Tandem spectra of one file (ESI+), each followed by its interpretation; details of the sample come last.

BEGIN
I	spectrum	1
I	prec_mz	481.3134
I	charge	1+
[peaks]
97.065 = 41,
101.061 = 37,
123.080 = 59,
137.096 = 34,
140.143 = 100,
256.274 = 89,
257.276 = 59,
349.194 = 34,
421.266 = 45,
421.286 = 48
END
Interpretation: Small ions: 140.143 C9H18N+, 101.061 C5H9O2+. RT 6.0 min.

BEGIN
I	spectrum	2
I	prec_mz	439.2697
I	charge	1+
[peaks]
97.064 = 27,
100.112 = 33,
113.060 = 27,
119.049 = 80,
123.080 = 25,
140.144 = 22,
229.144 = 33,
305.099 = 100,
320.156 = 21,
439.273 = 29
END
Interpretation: Small ions: 140.144 C9H18N+, 100.112 C6H14N+. RT 6.0 min.

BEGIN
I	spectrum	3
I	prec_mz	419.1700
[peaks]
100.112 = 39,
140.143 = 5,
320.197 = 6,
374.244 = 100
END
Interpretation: Tentative composition C22H27O8+. Another ion of the same compound would help confirm this. Much of the strong signal is not assigned to this ion. RT 6.0 min.

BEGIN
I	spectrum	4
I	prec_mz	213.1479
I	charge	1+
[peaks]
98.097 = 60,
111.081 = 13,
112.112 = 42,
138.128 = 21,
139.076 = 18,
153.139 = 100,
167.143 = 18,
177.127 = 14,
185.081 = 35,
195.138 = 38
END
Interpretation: Likely formula C12H20O3 ([M+H]+, ion C12H21O3+). RT 6.0 min.

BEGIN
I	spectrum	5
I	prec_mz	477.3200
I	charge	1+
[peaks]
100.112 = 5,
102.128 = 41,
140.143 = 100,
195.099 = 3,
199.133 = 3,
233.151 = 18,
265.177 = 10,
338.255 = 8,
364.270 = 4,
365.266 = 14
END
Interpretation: Small ions: 140.143 C9H18N+, 102.128 C6H16N+. RT 6.1 min.

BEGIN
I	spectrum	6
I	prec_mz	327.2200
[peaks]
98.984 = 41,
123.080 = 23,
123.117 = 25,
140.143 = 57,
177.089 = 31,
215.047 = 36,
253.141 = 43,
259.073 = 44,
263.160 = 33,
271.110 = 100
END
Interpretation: Small ions: 140.143 C9H18N+, 123.117 C9H15+. RT 6.1 min.

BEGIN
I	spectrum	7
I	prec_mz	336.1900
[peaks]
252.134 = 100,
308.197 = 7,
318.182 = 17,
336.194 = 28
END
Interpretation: Tentative formulas, best first: C17H26N3O4+ (100% of fragment height). Top candidate: [M+H]+ of C17H25N3O4. Under C17H26N3O4+: assigned ions: 318.182 C17H24N3O3+, 308.197 C16H26N3O3+, 252.134 C12H18N3O3+. Losses from the precursor: H2O to 318.182. RT 6.2 min.

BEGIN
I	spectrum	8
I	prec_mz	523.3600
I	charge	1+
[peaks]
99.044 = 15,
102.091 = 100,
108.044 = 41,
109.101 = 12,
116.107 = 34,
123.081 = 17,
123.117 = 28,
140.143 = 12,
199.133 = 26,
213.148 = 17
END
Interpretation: Small ions: 140.143 C9H18N+, 123.117 C9H15+, 109.101 C8H13+. RT 6.2 min.

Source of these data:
Organism or sample type: Homo sapiens
MS platform: LTQ Orbitrap Velos
Run details: time: 48 h; material: primary human airway epithelial cells; treatment: icMERS-CoV infection; method: lipidomics LC-MS/MS positive mode, HSS T3 column, LTQ Orbitrap Velos
Title: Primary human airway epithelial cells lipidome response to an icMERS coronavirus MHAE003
